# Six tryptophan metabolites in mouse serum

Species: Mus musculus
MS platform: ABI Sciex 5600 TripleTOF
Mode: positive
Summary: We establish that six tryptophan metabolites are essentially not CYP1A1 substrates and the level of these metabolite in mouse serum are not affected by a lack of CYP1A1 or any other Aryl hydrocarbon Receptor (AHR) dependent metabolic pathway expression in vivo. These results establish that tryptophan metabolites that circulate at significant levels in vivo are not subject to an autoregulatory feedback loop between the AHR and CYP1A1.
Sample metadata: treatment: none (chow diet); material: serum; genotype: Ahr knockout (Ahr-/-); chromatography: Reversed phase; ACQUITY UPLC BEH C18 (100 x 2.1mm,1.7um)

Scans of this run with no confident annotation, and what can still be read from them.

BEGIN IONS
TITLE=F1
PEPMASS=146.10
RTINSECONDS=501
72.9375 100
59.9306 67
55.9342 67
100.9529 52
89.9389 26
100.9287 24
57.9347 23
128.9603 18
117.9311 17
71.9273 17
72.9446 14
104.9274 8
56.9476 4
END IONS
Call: Likely inorganic or metal-containing ion.

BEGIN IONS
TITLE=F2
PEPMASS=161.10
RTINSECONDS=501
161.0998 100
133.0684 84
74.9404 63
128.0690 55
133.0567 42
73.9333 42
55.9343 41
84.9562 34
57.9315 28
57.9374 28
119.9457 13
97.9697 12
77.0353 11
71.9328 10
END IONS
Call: Likely inorganic or metal-containing ion. A better scan would help confirm this.

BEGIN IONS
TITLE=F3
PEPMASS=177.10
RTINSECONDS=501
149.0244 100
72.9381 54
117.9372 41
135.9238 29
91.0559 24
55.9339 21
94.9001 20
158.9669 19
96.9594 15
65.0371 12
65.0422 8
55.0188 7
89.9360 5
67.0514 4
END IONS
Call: Likely inorganic or metal-containing ion. A better scan would help confirm this.

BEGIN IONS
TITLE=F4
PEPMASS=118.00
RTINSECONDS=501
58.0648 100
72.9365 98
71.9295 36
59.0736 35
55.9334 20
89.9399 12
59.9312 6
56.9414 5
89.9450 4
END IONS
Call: Likely inorganic or metal-containing ion.

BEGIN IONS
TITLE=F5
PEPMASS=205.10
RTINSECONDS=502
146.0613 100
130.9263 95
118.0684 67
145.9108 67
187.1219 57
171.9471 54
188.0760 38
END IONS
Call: Likely inorganic or metal-containing ion. A better scan would help confirm this.

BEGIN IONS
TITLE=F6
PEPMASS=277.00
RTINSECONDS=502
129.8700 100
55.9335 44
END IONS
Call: Likely inorganic or metal-containing ion. A better scan would help confirm this.

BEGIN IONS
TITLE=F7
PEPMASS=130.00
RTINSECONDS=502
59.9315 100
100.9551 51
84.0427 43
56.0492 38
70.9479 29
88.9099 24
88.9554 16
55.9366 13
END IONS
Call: Likely inorganic or metal-containing ion.

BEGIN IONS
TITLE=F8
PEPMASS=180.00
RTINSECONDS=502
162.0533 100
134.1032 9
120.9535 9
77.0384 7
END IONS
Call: Likely inorganic or metal-containing ion. A better scan would help confirm this.

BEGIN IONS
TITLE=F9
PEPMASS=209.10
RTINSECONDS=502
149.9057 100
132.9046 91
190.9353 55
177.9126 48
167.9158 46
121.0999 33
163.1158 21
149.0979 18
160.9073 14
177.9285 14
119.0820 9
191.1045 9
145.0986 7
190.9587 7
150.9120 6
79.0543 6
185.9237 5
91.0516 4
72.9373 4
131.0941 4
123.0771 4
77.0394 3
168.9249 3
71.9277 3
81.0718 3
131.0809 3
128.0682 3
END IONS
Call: Likely inorganic or metal-containing ion.

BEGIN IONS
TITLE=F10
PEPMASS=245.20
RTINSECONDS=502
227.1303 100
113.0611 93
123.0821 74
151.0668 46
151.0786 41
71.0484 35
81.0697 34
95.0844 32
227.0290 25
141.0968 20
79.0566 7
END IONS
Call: Likely inorganic or metal-containing ion. A better scan would help confirm this.

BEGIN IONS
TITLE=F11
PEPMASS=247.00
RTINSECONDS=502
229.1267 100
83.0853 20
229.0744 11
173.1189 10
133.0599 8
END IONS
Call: Likely inorganic or metal-containing ion. A better scan would help confirm this.

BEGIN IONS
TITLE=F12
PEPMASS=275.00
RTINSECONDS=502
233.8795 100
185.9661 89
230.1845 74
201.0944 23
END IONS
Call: Likely inorganic or metal-containing ion. A better scan would help confirm this.

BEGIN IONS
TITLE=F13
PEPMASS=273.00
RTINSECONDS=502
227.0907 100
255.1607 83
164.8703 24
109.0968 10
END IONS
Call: Likely inorganic or metal-containing ion. A better scan would help confirm this.

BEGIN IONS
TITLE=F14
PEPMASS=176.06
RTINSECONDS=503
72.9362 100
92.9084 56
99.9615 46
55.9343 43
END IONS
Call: Likely inorganic or metal-containing ion. A better scan would help confirm this.

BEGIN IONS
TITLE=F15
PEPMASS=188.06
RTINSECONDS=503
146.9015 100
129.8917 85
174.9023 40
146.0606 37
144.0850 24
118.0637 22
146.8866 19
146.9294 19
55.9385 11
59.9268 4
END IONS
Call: Likely inorganic or metal-containing ion.
